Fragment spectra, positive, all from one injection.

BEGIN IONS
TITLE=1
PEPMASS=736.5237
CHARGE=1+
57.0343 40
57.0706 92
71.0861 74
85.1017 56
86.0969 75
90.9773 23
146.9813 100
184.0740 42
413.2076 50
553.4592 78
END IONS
Assigned ions: 146.9813 C2H5NaO4P+, 57.0706 C4H9+. C40H76NNaO7P+; most likely C40H76NO7P as [M+Na]+. No structure assigned. Class: Glycerophospholipids. Observed at 59.7 min.

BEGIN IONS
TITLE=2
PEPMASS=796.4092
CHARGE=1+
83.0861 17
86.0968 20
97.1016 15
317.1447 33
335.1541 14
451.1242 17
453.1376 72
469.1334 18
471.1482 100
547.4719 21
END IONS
Fragments with one fitting formula: 97.1016 C7H13+, 86.0968 C5H12N+, 83.0861 C6H11+. Observed at 62.7 min.

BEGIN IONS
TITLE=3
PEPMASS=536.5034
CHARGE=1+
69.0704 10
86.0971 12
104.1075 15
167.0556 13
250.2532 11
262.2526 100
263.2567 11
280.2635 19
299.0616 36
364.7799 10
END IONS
Main product ions: 280.2635 C18H34NO+, 250.2532 C17H32N+, 104.1075 C5H14NO+, 86.0971 C5H12N+. The ion is C34H66NO3+. Observed at 62.3 min.

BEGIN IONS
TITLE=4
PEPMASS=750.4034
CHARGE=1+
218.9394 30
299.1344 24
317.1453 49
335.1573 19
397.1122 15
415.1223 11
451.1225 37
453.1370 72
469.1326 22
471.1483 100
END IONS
Tentative formulas, best first: C37H61NNaO13+ (91% of fragment height). Observed at 60.9 min.

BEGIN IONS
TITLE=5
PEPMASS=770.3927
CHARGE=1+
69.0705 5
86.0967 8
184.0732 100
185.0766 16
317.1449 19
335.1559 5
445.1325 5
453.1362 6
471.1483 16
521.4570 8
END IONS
Fragments with one fitting formula: 86.0967 C5H12N+, 69.0705 C5H9+. Observed at 61.7 min.

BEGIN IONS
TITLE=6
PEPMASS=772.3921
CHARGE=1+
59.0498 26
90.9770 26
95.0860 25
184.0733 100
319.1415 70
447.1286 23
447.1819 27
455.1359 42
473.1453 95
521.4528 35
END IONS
Fragments with one fitting formula: 95.0860 C7H11+, 59.0498 C3H7O+. Observed at 61.2 min.

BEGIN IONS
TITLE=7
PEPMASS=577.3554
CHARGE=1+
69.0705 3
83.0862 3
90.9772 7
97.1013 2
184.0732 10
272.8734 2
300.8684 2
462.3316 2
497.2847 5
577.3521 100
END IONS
Fragments with one fitting formula: 97.1013 C7H13+, 83.0862 C6H11+, 69.0705 C5H9+. Observed at 61.9 min.

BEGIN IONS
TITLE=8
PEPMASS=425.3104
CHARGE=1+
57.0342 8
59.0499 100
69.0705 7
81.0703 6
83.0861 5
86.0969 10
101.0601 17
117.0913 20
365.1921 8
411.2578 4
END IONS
Assigned ions: 117.0913 C6H13O2+, 101.0601 C5H9O2+, 59.0499 C3H7O+, 57.0342 C3H5O+. [M+H]+ of C21H44O8; probably PPG (7), CC(O)COC(C)COC(C)COC(C)COC(C)COC(C)COC(C)CO or a near isomer. Class: Organooxygen compounds. Observed at 61.6 min.
Candidates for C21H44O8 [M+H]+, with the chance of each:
  PPG (7), CC(O)COC(C)COC(C)COC(C)COC(C)COC(C)COC(C)CO: 47%
  something else: 53%

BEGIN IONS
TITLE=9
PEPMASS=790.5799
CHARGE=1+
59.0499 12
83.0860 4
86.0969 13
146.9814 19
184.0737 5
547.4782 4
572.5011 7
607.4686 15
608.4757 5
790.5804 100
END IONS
Fragments with one fitting formula: 86.0969 C5H12N+, 83.0860 C6H11+. Observed at 60.7 min.

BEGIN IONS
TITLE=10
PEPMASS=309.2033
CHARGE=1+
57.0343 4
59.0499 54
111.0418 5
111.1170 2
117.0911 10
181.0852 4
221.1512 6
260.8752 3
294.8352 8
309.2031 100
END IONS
Main product ions: 221.1512 C12H22NaO2+, 117.0911 C6H13O2+, 59.0499 C3H7O+. Tentatively 2,2,4-Trimethyl-1,3-pentadienol diisobutyrate, CC(C)C(=O)OCC(C)(C)C(OC(=O)C(C)C)C(C)C or a related isomer (C16H30O4, [M+Na]+). Observed at 60.3 min.
Candidates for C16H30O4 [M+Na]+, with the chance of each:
  2,2,4-Trimethyl-1,3-pentadienol diisobutyrate, CC(C)C(=O)OCC(C)(C)C(OC(=O)C(C)C)C(C)C: 30%
  something else: 70%

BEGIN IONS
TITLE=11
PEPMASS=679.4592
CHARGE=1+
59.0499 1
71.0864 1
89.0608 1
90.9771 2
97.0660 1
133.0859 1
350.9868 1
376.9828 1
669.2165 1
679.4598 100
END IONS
Tentative composition C33H68NaO12+. Another ion of the same compound would help confirm this. Observed at 59.5 min.

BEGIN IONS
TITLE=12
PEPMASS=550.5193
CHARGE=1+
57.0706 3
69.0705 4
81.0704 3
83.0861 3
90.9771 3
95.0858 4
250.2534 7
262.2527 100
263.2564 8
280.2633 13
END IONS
Assigned ions: 280.2633 C18H34NO+, 250.2534 C17H32N+, 95.0858 C7H11+, 69.0705 C5H9+. The ion is C35H68NO3+. Observed at 62.9 min.

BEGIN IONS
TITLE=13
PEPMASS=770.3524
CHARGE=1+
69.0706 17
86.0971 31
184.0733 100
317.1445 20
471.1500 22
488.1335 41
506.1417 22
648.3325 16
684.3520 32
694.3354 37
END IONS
Fragments with one fitting formula: 86.0971 C5H12N+, 69.0706 C5H9+. Observed at 62.7 min.

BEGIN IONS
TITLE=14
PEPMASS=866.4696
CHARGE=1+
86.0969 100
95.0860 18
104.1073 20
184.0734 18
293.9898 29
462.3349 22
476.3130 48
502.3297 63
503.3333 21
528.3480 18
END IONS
Fragments with one fitting formula: 104.1073 C5H14NO+, 95.0860 C7H11+, 86.0969 C5H12N+. Observed at 61.9 min.

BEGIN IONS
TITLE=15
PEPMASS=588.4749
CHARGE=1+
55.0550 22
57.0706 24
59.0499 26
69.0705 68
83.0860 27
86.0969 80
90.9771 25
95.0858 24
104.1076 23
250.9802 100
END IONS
The ion is C35H67KNO3+. Class: Fatty Acyls. Another ion of the same compound would help confirm this. Observed at 62.6 min.

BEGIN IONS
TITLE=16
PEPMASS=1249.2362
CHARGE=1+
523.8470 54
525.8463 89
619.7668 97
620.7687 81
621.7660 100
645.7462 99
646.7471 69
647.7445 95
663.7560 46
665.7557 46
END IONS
Unassigned. Observed at 62.0 min.

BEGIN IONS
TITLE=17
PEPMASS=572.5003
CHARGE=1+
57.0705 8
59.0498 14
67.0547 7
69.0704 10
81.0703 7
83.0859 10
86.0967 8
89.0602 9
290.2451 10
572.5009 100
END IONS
Fragments with one fitting formula: 83.0859 C6H11+, 69.0704 C5H9+, 59.0498 C3H7O+. Observed at 62.2 min.

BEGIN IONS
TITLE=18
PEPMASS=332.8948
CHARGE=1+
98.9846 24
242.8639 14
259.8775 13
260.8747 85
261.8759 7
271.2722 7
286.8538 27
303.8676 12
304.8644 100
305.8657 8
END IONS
Likely inorganic or metal-containing ion. Observed at 59.2 min.

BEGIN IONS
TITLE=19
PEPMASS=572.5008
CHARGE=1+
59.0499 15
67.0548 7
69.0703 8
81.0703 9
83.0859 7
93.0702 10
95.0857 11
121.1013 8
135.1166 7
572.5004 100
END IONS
C35H67NNaO3+; most likely C35H67NO3 as [M+Na]+. No structure assigned. Observed at 61.4 min.

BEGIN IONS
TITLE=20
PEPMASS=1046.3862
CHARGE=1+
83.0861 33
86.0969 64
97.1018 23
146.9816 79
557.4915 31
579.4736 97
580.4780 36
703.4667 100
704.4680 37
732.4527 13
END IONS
Fragments with one fitting formula: 97.1018 C7H13+, 86.0969 C5H12N+, 83.0861 C6H11+. Observed at 61.9 min.

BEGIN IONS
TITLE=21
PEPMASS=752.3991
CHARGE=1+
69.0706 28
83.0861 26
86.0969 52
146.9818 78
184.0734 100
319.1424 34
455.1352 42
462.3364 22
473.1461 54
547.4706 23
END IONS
Fragments with one fitting formula: 86.0969 C5H12N+, 83.0861 C6H11+, 69.0706 C5H9+. Observed at 62.3 min.

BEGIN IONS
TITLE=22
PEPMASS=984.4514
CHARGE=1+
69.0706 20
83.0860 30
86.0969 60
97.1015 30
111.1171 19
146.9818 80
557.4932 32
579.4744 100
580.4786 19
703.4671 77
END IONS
Fragments with one fitting formula: 97.1015 C7H13+, 86.0969 C5H12N+, 83.0860 C6H11+. Observed at 61.9 min.

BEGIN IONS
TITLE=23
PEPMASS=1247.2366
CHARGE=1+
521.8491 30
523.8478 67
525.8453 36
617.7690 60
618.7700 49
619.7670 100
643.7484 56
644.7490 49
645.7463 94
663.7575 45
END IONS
Unknown. Observed at 62.1 min.

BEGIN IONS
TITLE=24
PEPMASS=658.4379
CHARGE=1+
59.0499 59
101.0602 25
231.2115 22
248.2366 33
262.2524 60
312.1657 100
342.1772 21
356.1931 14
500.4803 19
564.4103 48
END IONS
Fragments with one fitting formula: 101.0602 C5H9O2+, 59.0499 C3H7O+. Observed at 60.8 min.

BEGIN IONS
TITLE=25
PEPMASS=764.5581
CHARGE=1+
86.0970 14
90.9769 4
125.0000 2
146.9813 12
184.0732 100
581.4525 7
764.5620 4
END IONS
Assigned ions: 184.0732 C5H15NO4P+, 86.0970 C5H12N+. Likely the lipid PC O-36:6 (C44H78NO7P, [M+H]+). Observed at 59.5 min.

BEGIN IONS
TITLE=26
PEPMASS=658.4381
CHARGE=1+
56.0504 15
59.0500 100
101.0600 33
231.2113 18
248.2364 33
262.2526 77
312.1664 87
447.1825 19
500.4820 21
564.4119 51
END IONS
Fragments with one fitting formula: 101.0600 C5H9O2+. Observed at 59.9 min.

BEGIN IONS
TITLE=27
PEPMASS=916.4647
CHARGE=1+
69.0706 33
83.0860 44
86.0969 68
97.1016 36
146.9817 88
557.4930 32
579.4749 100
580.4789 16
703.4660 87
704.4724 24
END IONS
Fragments with one fitting formula: 97.1016 C7H13+, 86.0969 C5H12N+, 83.0860 C6H11+. Observed at 62.2 min.

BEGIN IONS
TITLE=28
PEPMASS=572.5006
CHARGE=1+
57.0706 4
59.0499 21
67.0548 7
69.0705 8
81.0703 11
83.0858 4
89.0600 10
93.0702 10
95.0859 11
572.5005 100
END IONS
Fragments: 95.0859 C7H11+, 81.0703 C6H9+, 59.0499 C3H7O+. C35H67NNaO3+; most likely C35H67NO3 as [M+Na]+. No structure assigned. Observed at 59.8 min.

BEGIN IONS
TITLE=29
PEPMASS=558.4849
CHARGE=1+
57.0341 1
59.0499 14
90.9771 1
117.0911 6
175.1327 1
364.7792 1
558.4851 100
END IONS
Likely the lipid Cer 34:2;O2 (C34H65NO3, [M+Na]+). Another ion of the same compound would help confirm this. Observed at 60.1 min.

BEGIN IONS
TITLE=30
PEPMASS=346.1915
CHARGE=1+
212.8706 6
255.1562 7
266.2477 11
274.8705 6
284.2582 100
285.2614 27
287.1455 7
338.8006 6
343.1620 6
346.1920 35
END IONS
No annotation. Observed at 59.1 min.

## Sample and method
Source: Bathymodiolus puteoserpentis
Instrument: Q Exactive
Preparation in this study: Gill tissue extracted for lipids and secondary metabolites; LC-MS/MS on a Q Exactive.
Material: gill tissue
Title: Bathymodiolus comp
